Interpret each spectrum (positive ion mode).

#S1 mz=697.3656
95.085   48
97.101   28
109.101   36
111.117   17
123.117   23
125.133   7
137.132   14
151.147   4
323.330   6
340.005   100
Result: Small ions: 137.132 C10H17+, 125.133 C9H17+, 123.117 C9H15+, 111.117 C8H15+, 109.101 C8H13+, 97.101 C7H13+, 95.085 C7H11+. Retention 59.0 min.

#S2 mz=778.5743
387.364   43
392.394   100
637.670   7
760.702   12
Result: Ion formula probably C45H81NO7P+. Some main peaks are unassigned, so the spectrum may be mixed. Retention 59.0 min.

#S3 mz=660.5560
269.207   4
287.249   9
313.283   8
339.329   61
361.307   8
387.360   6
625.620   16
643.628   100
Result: The ion is C41H74NO5+. This scan alone may not settle the call. Some main peaks are unassigned, so the spectrum may be mixed. Retention 59.1 min.

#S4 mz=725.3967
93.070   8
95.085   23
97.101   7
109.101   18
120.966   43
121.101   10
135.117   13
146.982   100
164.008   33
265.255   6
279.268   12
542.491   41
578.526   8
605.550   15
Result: Small ions: 135.117 C10H15+, 121.101 C9H13+, 109.101 C8H13+, 97.101 C7H13+, 95.085 C7H11+, 93.070 C7H9+. Retention 59.2 min.

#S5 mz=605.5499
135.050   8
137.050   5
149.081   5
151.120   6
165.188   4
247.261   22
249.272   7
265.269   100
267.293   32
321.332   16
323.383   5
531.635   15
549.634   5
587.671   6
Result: The ion is C39H73O4+. This scan alone may not settle the call. Some main peaks are unassigned, so the spectrum may be mixed. Retention 59.3 min.

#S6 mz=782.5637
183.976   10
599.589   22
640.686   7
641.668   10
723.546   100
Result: The ion is C42H82NNaO8P+. This scan alone may not settle the call. Some main peaks are unassigned, so the spectrum may be mixed. Retention 59.4 min.

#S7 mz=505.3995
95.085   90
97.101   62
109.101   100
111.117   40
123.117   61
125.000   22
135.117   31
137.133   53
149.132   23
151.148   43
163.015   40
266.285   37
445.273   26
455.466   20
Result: Ion formula probably C30H53N2O4+. This scan alone may not settle the call. (p = 0.69). Retention 59.6 min.
Assigned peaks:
  95.085 C7H11+
  97.101 C7H13+
  109.101 C8H13+
  111.117 C8H15+
  123.117 C9H15+
  135.117 C10H15+
  137.133 C10H17+
  149.132 C11H17+
  151.148 C11H19+
  266.285 C18H36N+

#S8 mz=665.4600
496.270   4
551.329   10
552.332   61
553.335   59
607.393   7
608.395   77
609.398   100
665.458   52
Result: Candidate ion formulas, none certain: C38H65O9+ 0.16. Losses from the precursor: C4H8 to 609.398. Retention 60.0 min.

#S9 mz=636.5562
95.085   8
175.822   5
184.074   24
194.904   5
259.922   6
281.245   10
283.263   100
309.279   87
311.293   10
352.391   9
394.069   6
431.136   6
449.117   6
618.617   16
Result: Ion formula probably C39H74NO5+. Retention 60.0 min.
Assigned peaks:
  95.085 C7H11+
  184.074 C9H12O4+•
  283.263 C18H35O2+
  309.279 C20H37O2+

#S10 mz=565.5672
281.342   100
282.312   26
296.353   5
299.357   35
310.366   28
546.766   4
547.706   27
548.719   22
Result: The ion is C36H73N2O2+. This scan alone may not settle the call. Some main peaks are unassigned, so the spectrum may be mixed. Retention 60.3 min.

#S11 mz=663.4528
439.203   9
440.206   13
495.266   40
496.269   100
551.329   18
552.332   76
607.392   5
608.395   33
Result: Likely Tris(2,4-di-tert-butylphenyl)phosphate, CC(C)(C)c1ccc(OP(=O)(Oc2ccc(C(C)(C)C)cc2C(C)(C)C)Oc2ccc(C(C)(C)C)cc2C(C)(C)C)c(C(C)(C)C)c1 (C42H63O4P, [M+H]+). Retention 60.7 min.

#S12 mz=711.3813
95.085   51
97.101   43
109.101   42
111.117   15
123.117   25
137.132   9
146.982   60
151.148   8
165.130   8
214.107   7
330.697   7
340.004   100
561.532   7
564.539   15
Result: Small ions: 151.148 C11H19+, 137.132 C10H17+, 123.117 C9H15+, 111.117 C8H15+, 109.101 C8H13+, 97.101 C7H13+, 95.085 C7H11+. Retention 60.8 min.

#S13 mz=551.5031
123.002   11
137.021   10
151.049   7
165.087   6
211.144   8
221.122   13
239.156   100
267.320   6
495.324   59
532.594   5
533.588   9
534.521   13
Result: The ion is C35H67O4+. This scan alone may not settle the call. Some main peaks are unassigned, so the spectrum may be mixed. Retention 61.0 min.

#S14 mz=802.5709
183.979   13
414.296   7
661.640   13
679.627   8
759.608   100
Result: Ion formula probably C45H82NNaO7P+. This scan alone may not settle the call. Some main peaks are unassigned, so the spectrum may be mixed. Retention 61.0 min.

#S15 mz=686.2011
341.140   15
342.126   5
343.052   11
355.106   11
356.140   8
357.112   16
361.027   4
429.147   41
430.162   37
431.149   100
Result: Reads as siloxane background ion. This scan alone may not settle the call. (p = 0.93). Retention 61.1 min.

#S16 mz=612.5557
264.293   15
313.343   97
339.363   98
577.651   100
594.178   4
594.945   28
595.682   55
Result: The ion is C37H74NO5+. This scan alone may not settle the call. Some main peaks are unassigned, so the spectrum may be mixed. Retention 61.1 min.

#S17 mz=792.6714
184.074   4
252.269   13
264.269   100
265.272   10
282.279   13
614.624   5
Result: Probably HexCer 42:2;O2, C48H91NO8, as [M+H-H2O]+. (p = 0.81). Retention 61.2 min.
Assigned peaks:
  252.269 C17H34N+
  264.269 C18H34N+
  282.279 C18H36NO+
  614.624 C42H80NO+

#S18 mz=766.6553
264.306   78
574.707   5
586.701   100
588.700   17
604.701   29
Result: The ion is C46H88NO7+. This scan alone may not settle the call. Some main peaks are unassigned, so the spectrum may be mixed. Retention 61.2 min.

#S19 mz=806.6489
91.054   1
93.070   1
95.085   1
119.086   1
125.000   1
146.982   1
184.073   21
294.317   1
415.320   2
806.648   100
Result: Small ions: 95.085 C7H11+, 93.070 C7H9+, 91.054 C7H7+. Retention 61.4 min.

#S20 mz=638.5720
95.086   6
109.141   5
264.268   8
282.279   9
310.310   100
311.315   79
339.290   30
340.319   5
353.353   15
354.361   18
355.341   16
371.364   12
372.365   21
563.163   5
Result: Ion formula probably C39H76NO5+. Retention 61.5 min.

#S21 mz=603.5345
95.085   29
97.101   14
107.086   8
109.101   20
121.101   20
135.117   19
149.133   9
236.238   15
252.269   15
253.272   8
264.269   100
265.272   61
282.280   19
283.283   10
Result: Ion formula probably C39H71O4+. This scan alone may not settle the call. Some main peaks are unassigned, so the spectrum may be mixed. Retention 61.6 min.

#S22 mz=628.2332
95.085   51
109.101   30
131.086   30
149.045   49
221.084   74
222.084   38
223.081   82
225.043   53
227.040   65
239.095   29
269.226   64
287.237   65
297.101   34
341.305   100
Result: Small ions: 131.086 C10H11+, 109.101 C8H13+, 95.085 C7H11+. Retention 61.6 min.

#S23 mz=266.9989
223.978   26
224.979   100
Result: Reads as inorganic or metal-containing ion. (p = 0.65). Retention 61.7 min.

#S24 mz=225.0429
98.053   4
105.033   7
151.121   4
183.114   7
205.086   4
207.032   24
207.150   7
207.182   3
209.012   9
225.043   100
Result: Reads as siloxane background ion. (p = 0.95). Retention 61.7 min.

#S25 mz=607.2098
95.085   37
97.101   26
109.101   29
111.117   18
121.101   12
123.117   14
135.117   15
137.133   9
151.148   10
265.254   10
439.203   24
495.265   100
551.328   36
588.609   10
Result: Small ions: 151.148 C11H19+, 137.133 C10H17+, 135.117 C10H15+, 123.117 C9H15+, 121.101 C9H13+, 111.117 C8H15+, 109.101 C8H13+, 97.101 C7H13+, 95.085 C7H11+. Retention 61.8 min.

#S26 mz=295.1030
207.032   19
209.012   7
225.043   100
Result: Reads as siloxane background ion. (p = 0.95). Retention 61.8 min.

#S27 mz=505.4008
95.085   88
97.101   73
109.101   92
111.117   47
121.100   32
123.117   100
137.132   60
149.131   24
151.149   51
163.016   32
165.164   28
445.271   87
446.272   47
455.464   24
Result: Ion formula probably C30H53N2O4+. This scan alone may not settle the call. (p = 0.78). Retention 62.0 min.
Assigned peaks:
  95.085 C7H11+
  97.101 C7H13+
  109.101 C8H13+
  111.117 C8H15+
  121.100 C9H13+
  123.117 C9H15+
  137.132 C10H17+
  151.149 C11H19+
  165.164 C12H21+

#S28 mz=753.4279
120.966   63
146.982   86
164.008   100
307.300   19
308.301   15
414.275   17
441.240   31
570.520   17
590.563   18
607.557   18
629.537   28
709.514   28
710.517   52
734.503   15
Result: Not annotated. Retention 62.0 min.

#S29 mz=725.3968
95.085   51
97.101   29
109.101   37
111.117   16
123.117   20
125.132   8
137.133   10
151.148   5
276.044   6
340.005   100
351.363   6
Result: Small ions: 137.133 C10H17+, 125.132 C9H17+, 123.117 C9H15+, 111.117 C8H15+, 109.101 C8H13+, 97.101 C7H13+, 95.085 C7H11+. Retention 62.1 min.

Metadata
Source: Homo sapiens
Acquired on: LTQ Orbitrap Velos
Treatment: icMERS-CoV infection
Method: lipidomics LC-MS/MS, positive mode, HSS T3, LTQ Orbitrap Velos
Material: primary lung fibroblasts
Time: 0 h
Title: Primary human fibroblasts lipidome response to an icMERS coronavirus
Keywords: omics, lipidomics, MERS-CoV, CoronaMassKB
